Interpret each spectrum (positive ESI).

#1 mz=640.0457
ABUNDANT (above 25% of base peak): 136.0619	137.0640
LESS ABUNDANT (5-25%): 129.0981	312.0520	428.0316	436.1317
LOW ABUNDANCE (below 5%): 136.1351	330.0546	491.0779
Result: Tentatively Nc1ncnc2c1ncn2C1OC(COP(=O)(O)OP(=O)(O)OCC(O)C(O)C(O)C=O)C(O)C1OP(=O)(O)O or a related isomer (C15H24N5O17P3, [M+H]+). RT 8.1 min.
Fragment ions: 312.0520 C4H14N3O13+; 136.0619 C5H6N5+
Ranked candidates for C15H24N5O17P3 [M+H]+: Nc1ncnc2c1ncn2C1OC(COP(=O)(O)OP(=O)(O)OCC(O)C(O)C(O)C=O)C(O)C1OP(=O)(O)O 0.06; Nc1ncnc2c1ncn2C1OC(COP(=O)(O)OP(=O)(O)OCC2OC(O)C(O)C2O)C(O)C1OP(=O)(O)O 0.05; ADP-ribose 2'-phosphate, Nc1ncnc2c1ncn2C1OC(COP(=O)(O)OP(=O)(O)OC2OC(CO)C(O)C2O)C(O)C1OP(=O)(O)O 0.03; none of these 0.86

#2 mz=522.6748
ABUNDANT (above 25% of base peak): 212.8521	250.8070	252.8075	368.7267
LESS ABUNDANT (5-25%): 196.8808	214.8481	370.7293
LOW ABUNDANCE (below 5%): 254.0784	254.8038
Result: Reads as inorganic or metal-containing ion. RT 1.9 min.

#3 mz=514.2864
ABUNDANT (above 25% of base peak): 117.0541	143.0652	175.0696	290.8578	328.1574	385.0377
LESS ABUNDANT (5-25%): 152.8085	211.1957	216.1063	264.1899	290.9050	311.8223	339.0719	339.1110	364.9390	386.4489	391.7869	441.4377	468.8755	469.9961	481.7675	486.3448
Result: Ion formula probably C22H44NO12+. Much of the strong signal is not assigned to this ion. RT 9.8 min.

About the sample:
Organism or sample type: Homo sapiens
Instrument: 6530 QTOF
Sample: time: 4 h
Data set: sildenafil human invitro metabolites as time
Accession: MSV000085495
